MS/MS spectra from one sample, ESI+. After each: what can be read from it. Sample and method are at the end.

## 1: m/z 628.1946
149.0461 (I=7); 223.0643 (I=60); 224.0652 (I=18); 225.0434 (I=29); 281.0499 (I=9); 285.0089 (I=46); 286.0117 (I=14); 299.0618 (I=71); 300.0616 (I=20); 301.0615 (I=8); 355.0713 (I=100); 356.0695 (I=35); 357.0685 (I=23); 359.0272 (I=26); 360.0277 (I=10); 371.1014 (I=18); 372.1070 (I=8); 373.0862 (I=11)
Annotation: Likely siloxane background ion. Confidence 0.95. Observed at 572 s.

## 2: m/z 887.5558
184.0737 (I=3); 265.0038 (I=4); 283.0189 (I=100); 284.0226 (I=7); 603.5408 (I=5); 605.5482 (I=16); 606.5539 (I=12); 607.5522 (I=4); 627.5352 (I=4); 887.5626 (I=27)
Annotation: Tentatively the lipid PI 36:2 (C45H83O13P, [M+Na]+). The selected precursor is its M+2 isotope peak. Confidence 0.65. Observed at 592 s.

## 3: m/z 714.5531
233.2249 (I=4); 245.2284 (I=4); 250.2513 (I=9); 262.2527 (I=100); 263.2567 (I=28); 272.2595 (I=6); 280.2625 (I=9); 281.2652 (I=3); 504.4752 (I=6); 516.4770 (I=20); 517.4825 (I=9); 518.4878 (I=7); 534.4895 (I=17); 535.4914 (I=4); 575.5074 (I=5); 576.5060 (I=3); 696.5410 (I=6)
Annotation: Tentatively the lipid HexCer 34:2;O3 (C40H75NO9, [M+H]+). Confidence 0.53. Observed at 599 s.
Annotated peaks: 262.2527 C18H32N+; 280.2625 C18H34NO+; 504.4752 C33H62NO2+; 516.4770 C34H62NO2+; 534.4895 C34H64NO3+; 696.5410 C40H74NO8+ loss of H2O

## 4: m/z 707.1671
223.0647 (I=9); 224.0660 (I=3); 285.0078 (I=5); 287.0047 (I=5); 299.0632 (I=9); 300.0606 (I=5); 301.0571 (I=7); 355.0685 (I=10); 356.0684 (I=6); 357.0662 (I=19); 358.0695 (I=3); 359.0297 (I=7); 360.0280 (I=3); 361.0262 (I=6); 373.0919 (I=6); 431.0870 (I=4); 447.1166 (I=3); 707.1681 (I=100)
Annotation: Likely siloxane background ion. This scan alone may not settle the call. Confidence 0.93. Observed at 602 s.

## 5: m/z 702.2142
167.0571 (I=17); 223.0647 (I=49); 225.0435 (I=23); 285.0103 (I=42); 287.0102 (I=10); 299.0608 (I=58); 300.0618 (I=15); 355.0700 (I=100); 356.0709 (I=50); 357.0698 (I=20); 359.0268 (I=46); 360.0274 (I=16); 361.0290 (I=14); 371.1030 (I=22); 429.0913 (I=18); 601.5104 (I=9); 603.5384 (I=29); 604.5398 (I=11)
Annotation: Likely siloxane background ion. Confidence 0.95. Observed at 603 s.

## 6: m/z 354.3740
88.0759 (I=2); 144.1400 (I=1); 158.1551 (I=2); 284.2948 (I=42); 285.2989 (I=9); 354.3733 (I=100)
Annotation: Likely formula C23H47NO ([M+H]+, ion C23H48NO+). Class: Fatty Acyls. Confidence 1.00. Observed at 604 s.
Ranked candidates for C23H47NO [M+H]+: 0.30 amylamine-C18:0, CCCCCCCCCCCCCCCCCC(=O)NCCCCC; 0.14 N-(3-methylbutyl)octadecanamide, CCCCCCCCCCCCCCCCCC(=O)NCCC(C)C; 0.05 CCCCCNC(=O)CCCCCCCCCCCCCCC(C)C (in silico); 0.04 CCCCCCCCCCCCCCCCCC(=O)NCC(C)CC (in silico); 0.47 none of these
Annotated peaks: 88.0759 C4H10NO+; 284.2948 C18H38NO+ loss of C5H10; 354.3733 C23H48NO+ precursor

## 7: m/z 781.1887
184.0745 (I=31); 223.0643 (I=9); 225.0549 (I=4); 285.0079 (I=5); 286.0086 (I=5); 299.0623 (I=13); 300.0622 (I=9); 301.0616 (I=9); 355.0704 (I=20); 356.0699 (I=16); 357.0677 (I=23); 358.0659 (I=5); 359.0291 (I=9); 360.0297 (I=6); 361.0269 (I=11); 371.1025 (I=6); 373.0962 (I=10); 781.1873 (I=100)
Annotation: Likely siloxane background ion. This scan alone may not settle the call. Confidence 0.93. Observed at 630 s.

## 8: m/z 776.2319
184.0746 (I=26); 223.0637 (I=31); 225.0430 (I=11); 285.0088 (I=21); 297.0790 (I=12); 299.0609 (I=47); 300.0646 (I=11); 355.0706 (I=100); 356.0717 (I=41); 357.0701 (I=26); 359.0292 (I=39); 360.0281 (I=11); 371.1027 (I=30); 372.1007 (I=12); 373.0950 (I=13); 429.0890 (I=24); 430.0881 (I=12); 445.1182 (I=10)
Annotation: Likely siloxane background ion. Confidence 0.95. Observed at 630 s.

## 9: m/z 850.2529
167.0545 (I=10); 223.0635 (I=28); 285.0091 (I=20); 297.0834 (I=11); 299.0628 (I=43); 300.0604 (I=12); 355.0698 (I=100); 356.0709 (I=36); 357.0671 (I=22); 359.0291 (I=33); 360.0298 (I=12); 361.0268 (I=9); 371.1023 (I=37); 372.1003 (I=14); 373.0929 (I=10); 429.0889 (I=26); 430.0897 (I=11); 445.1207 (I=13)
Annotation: Likely siloxane background ion. Confidence 0.95. Observed at 656 s.

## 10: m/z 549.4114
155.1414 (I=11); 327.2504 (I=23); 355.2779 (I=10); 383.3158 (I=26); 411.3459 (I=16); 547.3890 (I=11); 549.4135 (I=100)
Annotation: Likely formula C31H58O6 ([M+Na]+, ion C31H58NaO6+). Class: Glycerolipids. This scan alone may not settle the call. Confidence 0.89. Observed at 672 s.
Annotated peaks: 327.2504 C17H36NaO4+; 383.3158 C23H43O4+; 549.4135 C31H58NaO6+ precursor

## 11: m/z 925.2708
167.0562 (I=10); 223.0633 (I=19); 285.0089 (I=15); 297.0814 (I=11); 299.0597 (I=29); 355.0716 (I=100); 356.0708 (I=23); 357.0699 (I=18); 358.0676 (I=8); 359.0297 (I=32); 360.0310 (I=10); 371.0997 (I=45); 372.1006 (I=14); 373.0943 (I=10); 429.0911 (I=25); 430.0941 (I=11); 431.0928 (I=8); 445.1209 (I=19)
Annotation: Likely siloxane background ion. Confidence 0.95. Observed at 685 s.

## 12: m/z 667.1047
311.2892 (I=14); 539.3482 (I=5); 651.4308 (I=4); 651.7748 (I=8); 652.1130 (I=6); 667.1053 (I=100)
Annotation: Likely inorganic or metal-containing ion. This scan alone may not settle the call. Confidence 0.74. Observed at 694 s.

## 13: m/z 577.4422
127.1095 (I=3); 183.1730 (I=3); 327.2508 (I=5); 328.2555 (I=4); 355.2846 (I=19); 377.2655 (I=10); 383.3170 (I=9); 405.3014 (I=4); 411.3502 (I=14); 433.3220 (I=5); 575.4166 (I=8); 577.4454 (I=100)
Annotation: Tentative composition C33H62NaO6+. This scan alone may not settle the call. Observed at 701 s.

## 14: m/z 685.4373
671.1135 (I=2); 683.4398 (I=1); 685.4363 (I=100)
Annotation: Tentative composition C42H63NaO4P+. Another ion of the same compound would help confirm this. Observed at 704 s.

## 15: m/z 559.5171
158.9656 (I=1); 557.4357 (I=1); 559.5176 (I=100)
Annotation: Composition C34H68N2NaO2+; not identified further. Another ion of the same compound would help confirm this. Observed at 714 s.

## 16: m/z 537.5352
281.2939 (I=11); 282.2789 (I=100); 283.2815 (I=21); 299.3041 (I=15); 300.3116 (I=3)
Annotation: [M+H]+ of C34H68N2O2; a weak lead is N-[2-(hexadecanoylamino)ethyl]hexadecanamide, CCCCCCCCCCCCCCCC(=O)NCCNC(=O)CCCCCCCCCCCCCCC or something close to it. Class: Fatty Acyls. Confidence 0.68. Observed at 717 s.
Ranked candidates for C34H68N2O2 [M+H]+: 0.68 N-[2-(hexadecanoylamino)ethyl]hexadecanamide, CCCCCCCCCCCCCCCC(=O)NCCNC(=O)CCCCCCCCCCCCCCC; 0.32 none of these
Annotated peaks: 281.2939 C18H37N2+; 282.2789 C18H36NO+; 299.3041 C18H39N2O+

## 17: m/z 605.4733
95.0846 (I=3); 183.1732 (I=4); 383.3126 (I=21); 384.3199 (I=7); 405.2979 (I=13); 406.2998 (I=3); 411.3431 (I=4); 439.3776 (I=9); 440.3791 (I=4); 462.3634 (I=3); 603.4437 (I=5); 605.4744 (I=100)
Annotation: Likely formula C35H66O6 ([M+Na]+, ion C35H66NaO6+). Class: Glycerolipids. This scan alone may not settle the call. Confidence 0.86. Observed at 737 s.
Annotated peaks: 95.0846 C7H11+; 183.1732 C12H23O+; 383.3126 C21H44NaO4+; 405.2979 C23H42NaO4+; 411.3431 C23H48NaO4+; 439.3776 C27H51O4+; 605.4744 C35H66NaO6+ precursor

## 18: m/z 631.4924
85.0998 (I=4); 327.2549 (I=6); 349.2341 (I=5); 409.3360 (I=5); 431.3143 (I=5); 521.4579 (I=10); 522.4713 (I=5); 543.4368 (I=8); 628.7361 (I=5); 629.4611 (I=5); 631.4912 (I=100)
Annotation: Tentative composition C37H68NaO6+. This scan alone may not settle the call. Observed at 748 s.

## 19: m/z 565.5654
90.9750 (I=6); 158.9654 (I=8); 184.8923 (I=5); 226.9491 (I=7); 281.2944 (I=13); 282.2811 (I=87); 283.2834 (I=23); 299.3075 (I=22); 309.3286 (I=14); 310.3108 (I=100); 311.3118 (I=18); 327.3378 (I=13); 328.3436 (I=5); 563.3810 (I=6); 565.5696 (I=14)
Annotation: Tentative composition C36H73N2O2+. This scan alone may not settle the call. Observed at 786 s.

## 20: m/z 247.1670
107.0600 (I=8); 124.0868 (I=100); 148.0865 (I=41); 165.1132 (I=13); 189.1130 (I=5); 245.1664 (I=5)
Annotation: Tentative composition C12H19N6+. Confidence 0.74. Observed at 788 s.
Annotated peaks: 107.0600 C6H7N2+; 124.0868 C6H10N3+; 148.0865 C8H10N3+ loss of C4H9N3; 165.1132 C8H13N4+ loss of C4H6N2; 189.1130 C10H13N4+ loss of C2H6N2

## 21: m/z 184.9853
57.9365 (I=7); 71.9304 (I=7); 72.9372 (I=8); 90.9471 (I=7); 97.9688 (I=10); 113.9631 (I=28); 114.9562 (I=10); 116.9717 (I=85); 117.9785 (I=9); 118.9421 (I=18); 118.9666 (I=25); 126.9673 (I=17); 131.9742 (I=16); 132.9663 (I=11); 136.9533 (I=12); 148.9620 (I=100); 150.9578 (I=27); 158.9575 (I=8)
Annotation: Likely inorganic or metal-containing ion. Confidence 0.80. Observed at 795 s.

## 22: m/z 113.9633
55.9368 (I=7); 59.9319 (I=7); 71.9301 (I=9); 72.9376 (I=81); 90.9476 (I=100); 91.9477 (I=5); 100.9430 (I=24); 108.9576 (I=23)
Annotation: Likely inorganic or metal-containing ion. Confidence 0.80. Observed at 797 s.

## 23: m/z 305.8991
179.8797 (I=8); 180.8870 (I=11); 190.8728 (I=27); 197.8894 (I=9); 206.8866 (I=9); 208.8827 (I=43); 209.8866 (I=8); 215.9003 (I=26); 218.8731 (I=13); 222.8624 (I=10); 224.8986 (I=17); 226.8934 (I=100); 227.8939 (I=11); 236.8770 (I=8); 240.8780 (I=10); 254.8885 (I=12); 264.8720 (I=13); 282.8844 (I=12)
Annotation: Likely inorganic or metal-containing ion. Confidence 0.80. Observed at 798 s.

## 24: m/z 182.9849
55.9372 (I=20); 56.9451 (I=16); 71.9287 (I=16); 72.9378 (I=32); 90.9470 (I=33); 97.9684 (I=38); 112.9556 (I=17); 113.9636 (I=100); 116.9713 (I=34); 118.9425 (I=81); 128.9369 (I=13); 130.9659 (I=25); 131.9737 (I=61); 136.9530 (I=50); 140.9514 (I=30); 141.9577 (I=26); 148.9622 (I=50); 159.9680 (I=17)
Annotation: Likely inorganic or metal-containing ion. Confidence 0.80. Observed at 800 s.

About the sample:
Source given for the study: food metagenome
MS platform: maXis
Study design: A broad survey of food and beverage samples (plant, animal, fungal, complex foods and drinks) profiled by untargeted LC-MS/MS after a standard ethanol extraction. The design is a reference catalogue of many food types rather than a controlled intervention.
Setting: solid material, frozen
Extract: ethanol-water (19:1)
Food category: food_source_complex
Method: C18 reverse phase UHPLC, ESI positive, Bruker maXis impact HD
Material: SNICKERS_Bar
Data set: GFOP - Food - Beverage - Data set 1
Tags: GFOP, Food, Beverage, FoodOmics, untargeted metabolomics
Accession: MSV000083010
